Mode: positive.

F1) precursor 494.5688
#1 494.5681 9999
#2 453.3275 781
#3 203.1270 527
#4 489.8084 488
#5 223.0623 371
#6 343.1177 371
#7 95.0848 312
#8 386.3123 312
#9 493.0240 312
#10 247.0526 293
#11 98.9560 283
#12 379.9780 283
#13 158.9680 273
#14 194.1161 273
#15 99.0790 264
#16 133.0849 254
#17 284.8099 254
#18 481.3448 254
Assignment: Ion formula probably C34H72N+. A better scan would help confirm this. RT = 10.0 min

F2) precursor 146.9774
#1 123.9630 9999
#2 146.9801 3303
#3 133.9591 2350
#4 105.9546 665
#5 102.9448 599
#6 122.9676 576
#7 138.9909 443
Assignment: Reads as inorganic or metal-containing ion. (p = 0.80). RT = 10.0 min

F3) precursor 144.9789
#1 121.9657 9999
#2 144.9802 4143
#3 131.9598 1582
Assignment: Reads as inorganic or metal-containing ion. (p = 0.80). RT = 10.4 min

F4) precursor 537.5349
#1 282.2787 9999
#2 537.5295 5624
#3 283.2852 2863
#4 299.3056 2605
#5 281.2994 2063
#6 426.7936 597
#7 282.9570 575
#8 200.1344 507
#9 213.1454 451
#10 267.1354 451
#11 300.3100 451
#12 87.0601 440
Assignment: Formula candidates: C34H69N2O2+ (36% of fragment height). RT = 10.4 min

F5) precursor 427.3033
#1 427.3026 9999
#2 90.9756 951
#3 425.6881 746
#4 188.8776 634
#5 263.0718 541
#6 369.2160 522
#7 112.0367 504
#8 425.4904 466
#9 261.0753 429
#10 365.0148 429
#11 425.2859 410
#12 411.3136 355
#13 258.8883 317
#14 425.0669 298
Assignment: Ion formula probably C22H44NaO6+. A better scan would help confirm this. RT = 9.8 min

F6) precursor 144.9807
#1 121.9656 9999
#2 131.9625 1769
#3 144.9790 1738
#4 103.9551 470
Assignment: Reads as inorganic or metal-containing ion. (p = 0.80). RT = 10.5 min

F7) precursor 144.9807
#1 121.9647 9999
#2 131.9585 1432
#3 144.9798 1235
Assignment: Ion formula probably C2H7ClO3P+. A better scan would help confirm this. Some main peaks are unassigned, so the spectrum may be mixed. RT = 10.0 min

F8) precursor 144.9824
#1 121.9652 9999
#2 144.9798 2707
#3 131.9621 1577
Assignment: Reads as inorganic or metal-containing ion. (p = 0.80). RT = 10.0 min

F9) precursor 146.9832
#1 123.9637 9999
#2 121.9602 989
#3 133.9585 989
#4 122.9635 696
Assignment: Reads as inorganic or metal-containing ion. (p = 0.80). RT = 10.1 min

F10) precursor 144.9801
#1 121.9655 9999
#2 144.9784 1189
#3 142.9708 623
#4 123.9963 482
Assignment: Reads as inorganic or metal-containing ion. A better scan would help confirm this. (p = 0.56). RT = 9.6 min

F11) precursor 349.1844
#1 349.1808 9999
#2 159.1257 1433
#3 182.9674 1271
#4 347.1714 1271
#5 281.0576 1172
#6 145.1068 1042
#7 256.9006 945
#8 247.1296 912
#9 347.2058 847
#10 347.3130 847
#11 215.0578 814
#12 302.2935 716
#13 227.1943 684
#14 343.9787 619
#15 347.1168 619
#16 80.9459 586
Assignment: Ion formula probably C18H23F2N4O+. A better scan would help confirm this. RT = 10.3 min

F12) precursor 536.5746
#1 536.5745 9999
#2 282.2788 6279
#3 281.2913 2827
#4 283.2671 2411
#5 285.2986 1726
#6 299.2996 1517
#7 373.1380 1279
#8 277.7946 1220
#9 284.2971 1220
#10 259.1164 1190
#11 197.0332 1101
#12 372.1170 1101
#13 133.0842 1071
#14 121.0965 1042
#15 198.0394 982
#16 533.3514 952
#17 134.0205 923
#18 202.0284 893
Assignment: Ion formula probably C36H74NO+. A better scan would help confirm this. RT = 9.5 min

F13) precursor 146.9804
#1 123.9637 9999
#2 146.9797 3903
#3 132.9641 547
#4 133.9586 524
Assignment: Reads as inorganic or metal-containing ion. (p = 0.80). RT = 10.0 min

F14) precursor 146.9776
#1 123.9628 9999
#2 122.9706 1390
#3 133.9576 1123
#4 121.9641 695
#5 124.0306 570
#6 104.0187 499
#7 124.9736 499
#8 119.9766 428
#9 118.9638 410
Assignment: Reads as inorganic or metal-containing ion. (p = 0.80). RT = 10.4 min

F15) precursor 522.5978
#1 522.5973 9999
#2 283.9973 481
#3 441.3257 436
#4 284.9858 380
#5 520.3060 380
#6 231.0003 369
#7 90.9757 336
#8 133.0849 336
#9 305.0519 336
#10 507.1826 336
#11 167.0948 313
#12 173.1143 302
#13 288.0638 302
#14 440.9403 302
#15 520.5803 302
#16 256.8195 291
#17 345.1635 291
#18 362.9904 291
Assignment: Ion formula probably C36H76N+. RT = 10.3 min

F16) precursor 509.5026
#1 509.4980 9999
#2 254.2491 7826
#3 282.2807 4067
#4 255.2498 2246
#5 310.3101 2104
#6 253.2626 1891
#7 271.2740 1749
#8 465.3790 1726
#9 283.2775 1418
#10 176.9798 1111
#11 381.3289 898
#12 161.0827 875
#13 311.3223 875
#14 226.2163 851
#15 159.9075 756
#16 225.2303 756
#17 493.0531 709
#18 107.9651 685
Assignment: No annotation. RT = 9.7 min

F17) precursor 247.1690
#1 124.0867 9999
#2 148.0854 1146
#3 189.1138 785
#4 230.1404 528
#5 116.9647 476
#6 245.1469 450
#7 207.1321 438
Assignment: The ion is C16H23O2+. A better scan would help confirm this. Some main peaks are unassigned, so the spectrum may be mixed. RT = 9.8 min

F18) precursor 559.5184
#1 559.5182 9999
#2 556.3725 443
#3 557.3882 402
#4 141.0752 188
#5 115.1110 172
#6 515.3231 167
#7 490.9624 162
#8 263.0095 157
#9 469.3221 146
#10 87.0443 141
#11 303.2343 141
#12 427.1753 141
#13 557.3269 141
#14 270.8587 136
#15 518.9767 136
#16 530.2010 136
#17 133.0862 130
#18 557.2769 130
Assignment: Ion formula probably C34H68N2NaO2+. Another ion of the same compound would help confirm this. RT = 10.4 min

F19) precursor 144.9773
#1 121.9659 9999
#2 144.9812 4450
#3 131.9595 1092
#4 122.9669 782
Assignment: Reads as inorganic or metal-containing ion. A better scan would help confirm this. (p = 0.64). RT = 9.9 min

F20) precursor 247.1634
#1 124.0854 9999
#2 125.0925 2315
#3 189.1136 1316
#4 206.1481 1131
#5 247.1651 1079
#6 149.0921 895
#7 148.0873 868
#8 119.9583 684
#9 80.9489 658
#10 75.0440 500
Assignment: The ion is C11H23N2O4+. A better scan would help confirm this. RT = 9.7 min

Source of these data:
Mass spectrometer: maXis
Study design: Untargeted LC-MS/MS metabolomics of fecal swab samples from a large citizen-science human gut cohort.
This injection: run type: blank
Data set: AmericanGut3K dataset
